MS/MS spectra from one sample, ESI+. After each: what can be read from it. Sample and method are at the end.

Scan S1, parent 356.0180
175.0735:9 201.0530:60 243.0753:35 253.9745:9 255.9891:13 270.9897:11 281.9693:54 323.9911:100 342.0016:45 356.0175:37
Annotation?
Precursor loses CH4O to 323.9911. Ranked ion formulas (unconfirmed): C12H10N3O8S+ (score 0.64, explains 72%). The first would be C12H9N3O8S as [M+H]+. Under C12H10N3O8S+: fragments: 342.0016 C11H8N3O8S+, 323.9911 C11H6N3O7S+, 270.9897 C10H7O7S+. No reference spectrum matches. It comes off at 1.1 min.

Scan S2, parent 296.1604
120.0808:2[C8H10N+ loss of C6H12N2O4] 121.0840:2 148.0630:4[C8H8N2O+•] 162.1024:23[C9H12N3+ loss of C5H10O4] 226.9812:6 243.9793:4 253.9920:5 271.9739:5 278.9871:6 296.1602:100[C14H22N3O4+ (precursor)]
Which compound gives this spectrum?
Tentative composition C14H22N3O4+. This scan alone may not settle the call. It comes off at 1.2 min.

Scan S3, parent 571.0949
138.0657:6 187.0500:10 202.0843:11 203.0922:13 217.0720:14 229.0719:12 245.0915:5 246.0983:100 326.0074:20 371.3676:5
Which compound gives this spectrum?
Fragments with one fitting formula: 138.0657 C6H8N3O+. Ranked ion formulas (unconfirmed): C25H23N4O8S2+ (score 0.09, explains 91%). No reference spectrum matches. It comes off at 1.2 min.

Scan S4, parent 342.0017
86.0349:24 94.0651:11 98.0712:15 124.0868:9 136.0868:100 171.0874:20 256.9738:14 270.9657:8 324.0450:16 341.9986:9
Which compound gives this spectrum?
Fragments with one fitting formula: 136.0868 C7H10N3+, 124.0868 C6H10N3+, 98.0712 C4H8N3+, 94.0651 C6H8N+. Ranked ion formulas (unconfirmed): C11H13BrN5OS+ (score 0.21, explains 71%). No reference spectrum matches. It comes off at 1.2 min.

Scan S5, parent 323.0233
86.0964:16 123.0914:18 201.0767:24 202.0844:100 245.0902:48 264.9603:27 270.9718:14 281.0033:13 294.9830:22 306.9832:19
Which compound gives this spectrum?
Fragments with one fitting formula: 86.0964 C5H12N+. Commonly read as 86.0964 (leucine or isoleucine immonium), though other structures fit. No formula scored well. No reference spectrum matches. It comes off at 1.3 min.

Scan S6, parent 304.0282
70.0654:100[C4H8N+] 113.0708:4 115.0864:22[C5H11N2O+ loss of C5H4BrNO2] 116.0705:43[C5H10NO2+ loss of C5H5BrN2O] 133.0969:26[C5H13N2O2+ loss of C5H2BrNO] 159.0764:10[C6H11N2O3+ loss of C4H4BrN] 171.9389:4[C5H3BrNO+ loss of C5H12N2O2] 240.9967:32[C9H10BrN2O+ loss of CH5NO2] 258.0233:3 304.0289:16[C10H15BrN3O3+ (precursor)]
What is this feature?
Tentative composition C10H15BrN3O3+. It comes off at 1.2 min.

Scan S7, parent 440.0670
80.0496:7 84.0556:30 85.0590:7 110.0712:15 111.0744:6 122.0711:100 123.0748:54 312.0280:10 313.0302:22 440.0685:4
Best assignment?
Fragments with one fitting formula: 122.0711 C6H8N3+, 110.0712 C5H8N3+, 84.0556 C3H6N3+, 80.0496 C5H6N+. Commonly read as 110.0712 (histidine immonium), though other structures fit. No formula scored well. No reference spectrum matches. It comes off at 1.0 min.

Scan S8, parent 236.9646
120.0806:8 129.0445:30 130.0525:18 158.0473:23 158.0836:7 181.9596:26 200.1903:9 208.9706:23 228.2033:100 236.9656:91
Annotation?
Precursor loses CO to 208.9706. No formula scored well. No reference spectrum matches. It comes off at 1.2 min.

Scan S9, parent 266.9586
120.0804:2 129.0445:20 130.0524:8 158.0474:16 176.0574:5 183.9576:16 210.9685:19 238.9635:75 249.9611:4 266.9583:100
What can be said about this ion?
Precursor loses CO to 238.9635. No formula scored well. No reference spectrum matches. It comes off at 1.1 min.

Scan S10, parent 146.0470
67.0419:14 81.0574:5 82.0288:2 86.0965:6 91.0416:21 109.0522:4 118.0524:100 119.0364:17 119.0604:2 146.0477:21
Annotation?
Precursor loses HCN to 119.0364, CO to 118.0524. No formula scored well. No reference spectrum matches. It comes off at 1.2 min.

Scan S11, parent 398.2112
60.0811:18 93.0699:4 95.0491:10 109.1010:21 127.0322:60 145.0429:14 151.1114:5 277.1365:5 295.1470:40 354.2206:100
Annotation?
Precursor loses CO2 to 354.2206. Fragments with one fitting formula: 151.1114 C10H15O+, 109.1010 C8H13+, 95.0491 C6H7O+, 60.0811 C3H10N+. No formula scored well. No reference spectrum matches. It comes off at 1.2 min.

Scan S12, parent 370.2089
148.0867:100[C8H10N3+] 160.0868:8[C9H10N3+] 177.1132:10 201.1132:14[C11H13N4+ loss of C6H11N5O] 218.1398:8[C11H16N5+ loss of C6H8N4O] 243.1351:8[C12H15N6+ loss of C5H9N3O] 260.1616:8[C12H18N7+ loss of C5H6N2O] 311.1608:12[C16H19N6O+ loss of CH5N3] 353.1827:8[C17H21N8O+ loss of NH3] 370.2097:29[C17H24N9O+ (precursor)]
Which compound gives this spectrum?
Ion C17H24N9O+, likely [M+H]+ of C17H23N9O; structure open. Likely class: Carboxylic acids and derivatives. It comes off at 1.0 min.

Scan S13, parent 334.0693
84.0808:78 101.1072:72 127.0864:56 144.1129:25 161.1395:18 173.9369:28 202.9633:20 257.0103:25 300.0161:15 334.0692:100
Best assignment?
Fragments with one fitting formula: 144.1129 C6H14N3O+, 127.0864 C6H11N2O+, 101.1072 C5H13N2+, 84.0808 C5H10N+. Commonly read as 84.0808 (lysine or pipecolate immonium), though other structures fit. Ranked ion formulas (unconfirmed): C11H16N3O7S+ (score 0.19, explains 69%). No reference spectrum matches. It comes off at 1.2 min.

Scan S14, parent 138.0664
55.0183:16[C3H3O+ loss of C3H5N3] 68.0497:5[C4H6N+ loss of C2H2N2O] 84.0557:83[C3H6N3+ loss of C3H2O] 95.0603:1 96.0442:10[C5H6NO+ loss of CH2N2] 110.0347:1 110.0712:14[C5H8N3+ loss of CO] 120.0554:2 128.0452:16 138.0659:100[C6H8N3O+ (precursor)]
Annotation?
Tentative composition C6H8N3O+. It comes off at 1.3 min.

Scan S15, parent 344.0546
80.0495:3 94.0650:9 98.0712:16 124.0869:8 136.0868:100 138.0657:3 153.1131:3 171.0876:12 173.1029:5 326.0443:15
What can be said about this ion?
Precursor loses H2O to 326.0443. Fragments with one fitting formula: 136.0868 C7H10N3+, 124.0869 C6H10N3+, 98.0712 C4H8N3+, 94.0650 C6H8N+. No formula scored well. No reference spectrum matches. It comes off at 1.2 min.

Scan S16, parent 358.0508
86.0349:15 110.0712:49[C5H8N3+] 116.0454:12[C3H6N3O2+] 126.0660:52[C5H8N3O+] 138.0660:100[C6H8N3O+] 152.0817:31[C7H10N3O+] 155.0927:15[C6H11N4O+] 187.1187:29[C7H15N4O2+ loss of C5H2BrNO] 326.0245:14[C11H13BrN5O2+ loss of CH4O] 358.0507:26[C12H17BrN5O3+ (precursor)]
What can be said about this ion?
Ion C12H17BrN5O3+, likely [M+H]+ of C12H16BrN5O3; structure open. It comes off at 1.2 min.

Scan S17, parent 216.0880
146.0472:19[C8H6N2O+•] 171.0664:5[C9H7N4+ loss of CH3NO] 173.0821:6[C9H9N4+ loss of HNCO] 174.0433:2 174.0659:12[C9H8N3O+ loss of CH2N2] 188.0928:8[C9H10N5+ loss of CO] 189.0764:3[C9H9N4O+ loss of HCN] 192.0526:27 199.0612:5[C10H7N4O+ loss of NH3] 216.0878:100[C10H10N5O+ (precursor)]
Annotation?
Ion C10H10N5O+, likely [M+H]+ of C10H9N5O; structure open. It comes off at 1.1 min.
Ranked candidates for C10H9N5O [M+H]+: Cc1nc2cc3nc(N)[nH]c(=O)c3cc2[nH]1: 0.30; something else: 0.70

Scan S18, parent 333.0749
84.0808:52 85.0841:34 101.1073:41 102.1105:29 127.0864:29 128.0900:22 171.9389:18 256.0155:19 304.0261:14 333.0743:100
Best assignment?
Tentative composition C11H19BrN5O2+. The selected precursor is its M+1 isotope peak. It comes off at 1.3 min.

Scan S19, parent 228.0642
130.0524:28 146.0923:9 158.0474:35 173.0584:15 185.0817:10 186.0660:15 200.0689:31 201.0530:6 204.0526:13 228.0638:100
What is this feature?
Precursor loses HCN to 201.0530, CO to 200.0689. Fragments with one fitting formula: 146.0923 C5H12N3O2+. No formula scored well. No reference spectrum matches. It comes off at 1.1 min.

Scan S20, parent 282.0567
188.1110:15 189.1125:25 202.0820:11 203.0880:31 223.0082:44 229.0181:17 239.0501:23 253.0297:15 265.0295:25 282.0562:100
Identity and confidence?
Precursor loses NH3 to 265.0295, HNCO to 239.0501. No formula scored well. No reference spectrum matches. It comes off at 1.2 min.

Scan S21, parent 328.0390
80.0496:8[C5H6N+] 100.0504:8[C3H6N3O+] 110.0712:11[C5H8N3+] 122.0711:100[C6H8N3+] 139.0977:8[C6H11N4+ loss of C5H4BrNO2] 204.0908:18 247.0956:14 298.9853:8 310.0295:10[C11H13BrN5O+ loss of H2O] 310.9871:7
Identity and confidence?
Ion C11H15BrN5O2+, likely [M+H]+ of C11H14BrN5O2; structure open. It comes off at 1.0 min.

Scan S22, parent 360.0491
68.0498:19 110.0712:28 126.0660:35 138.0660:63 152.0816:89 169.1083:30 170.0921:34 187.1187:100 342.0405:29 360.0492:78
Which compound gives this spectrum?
Fragments with one fitting formula: 170.0921 C7H12N3O2+, 152.0816 C7H10N3O+, 138.0660 C6H8N3O+, 126.0660 C5H8N3O+, 110.0712 C5H8N3+, 68.0498 C4H6N+. Commonly read as 110.0712 (histidine immonium), though other structures fit. No formula scored well. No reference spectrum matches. It comes off at 1.0 min.

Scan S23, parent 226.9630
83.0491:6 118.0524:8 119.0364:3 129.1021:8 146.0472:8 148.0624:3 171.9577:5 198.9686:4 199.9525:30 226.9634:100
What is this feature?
Precursor loses HCN to 199.9525, CO to 198.9686. No formula scored well. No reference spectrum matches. It comes off at 1.1 min.

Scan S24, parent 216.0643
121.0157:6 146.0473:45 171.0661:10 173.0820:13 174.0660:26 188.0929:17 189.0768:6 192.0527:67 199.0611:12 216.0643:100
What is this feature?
Fragments with one fitting formula: 171.0661 C9H7N4+. No formula scored well. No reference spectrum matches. It comes off at 1.1 min.

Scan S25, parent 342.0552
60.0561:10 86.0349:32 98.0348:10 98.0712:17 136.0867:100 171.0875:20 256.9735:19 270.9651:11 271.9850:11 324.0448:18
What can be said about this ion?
Precursor loses H2O to 324.0448. Fragments with one fitting formula: 136.0867 C7H10N3+, 98.0712 C4H8N3+, 98.0348 C3H4N3O+. No formula scored well. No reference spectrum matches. It comes off at 1.3 min.

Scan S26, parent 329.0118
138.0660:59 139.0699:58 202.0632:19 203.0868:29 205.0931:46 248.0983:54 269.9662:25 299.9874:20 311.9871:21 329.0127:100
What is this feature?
No formula scored well. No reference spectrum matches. It comes off at 1.2 min.

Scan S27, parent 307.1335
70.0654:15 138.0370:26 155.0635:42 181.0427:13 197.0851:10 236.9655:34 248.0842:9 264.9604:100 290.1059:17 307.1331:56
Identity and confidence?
Precursor loses NH3 to 290.1059. Fragments with one fitting formula: 70.0654 C4H8N+. No formula scored well. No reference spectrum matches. It comes off at 1.0 min.

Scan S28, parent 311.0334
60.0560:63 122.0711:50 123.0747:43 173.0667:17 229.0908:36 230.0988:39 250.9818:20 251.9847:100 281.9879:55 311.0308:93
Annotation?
No formula scored well. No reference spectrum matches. It comes off at 1.1 min.

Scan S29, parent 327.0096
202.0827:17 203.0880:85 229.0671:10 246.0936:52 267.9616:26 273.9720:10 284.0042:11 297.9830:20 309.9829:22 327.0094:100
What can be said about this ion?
Precursor loses NH3 to 309.9829, HNCO to 284.0042. No formula scored well. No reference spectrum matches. It comes off at 1.2 min.

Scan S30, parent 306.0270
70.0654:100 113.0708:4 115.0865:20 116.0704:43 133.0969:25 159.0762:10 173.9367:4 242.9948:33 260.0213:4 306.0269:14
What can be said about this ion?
Fragments with one fitting formula: 116.0704 C5H10NO2+, 70.0654 C4H8N+. Commonly read as 70.0654 (proline immonium), though other structures fit. Ranked ion formulas (unconfirmed): C10H12NO8S+ (score 0.21, explains 60%). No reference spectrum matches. It comes off at 1.2 min.

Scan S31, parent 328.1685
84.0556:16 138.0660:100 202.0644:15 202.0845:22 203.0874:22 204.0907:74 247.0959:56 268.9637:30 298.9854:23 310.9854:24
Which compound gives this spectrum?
Probably not a sample metabolite as such: calcium adduct ion, CaC13H33O4Cl+. It comes off at 1.3 min.

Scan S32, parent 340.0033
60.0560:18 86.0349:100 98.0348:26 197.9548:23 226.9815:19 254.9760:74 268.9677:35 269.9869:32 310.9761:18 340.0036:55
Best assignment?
Fragments with one fitting formula: 98.0348 C3H4N3O+. Ranked ion formulas (unconfirmed): C11H11BrN5O3+ (score 0.13, explains 85%). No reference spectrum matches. It comes off at 1.1 min.

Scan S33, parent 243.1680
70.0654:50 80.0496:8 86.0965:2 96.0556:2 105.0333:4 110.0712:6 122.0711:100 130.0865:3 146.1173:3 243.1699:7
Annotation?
No formula scored well. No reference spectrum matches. It comes off at 1.3 min.

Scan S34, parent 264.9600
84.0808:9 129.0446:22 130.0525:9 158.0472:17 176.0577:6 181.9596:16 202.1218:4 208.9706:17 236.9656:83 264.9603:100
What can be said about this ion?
Precursor loses CO to 236.9656. Ranked ion formulas (unconfirmed): C10H6BrN2O2+ (score 0.67, explains 69%); C8H7Cl2N2O2S+ (score 0.19, explains 57%). The first would be C10H5BrN2O2 as [M+H]+. Under C10H6BrN2O2+: fragment formulas: 236.9656 C9H6BrN2O+, 208.9706 C8H6BrN2+, 181.9596 C7H5BrN+, 129.0446 C8H5N2+. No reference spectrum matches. It comes off at 1.1 min.

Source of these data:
Source given for the study: environmental samples
Acquired on: Q Exactive
Study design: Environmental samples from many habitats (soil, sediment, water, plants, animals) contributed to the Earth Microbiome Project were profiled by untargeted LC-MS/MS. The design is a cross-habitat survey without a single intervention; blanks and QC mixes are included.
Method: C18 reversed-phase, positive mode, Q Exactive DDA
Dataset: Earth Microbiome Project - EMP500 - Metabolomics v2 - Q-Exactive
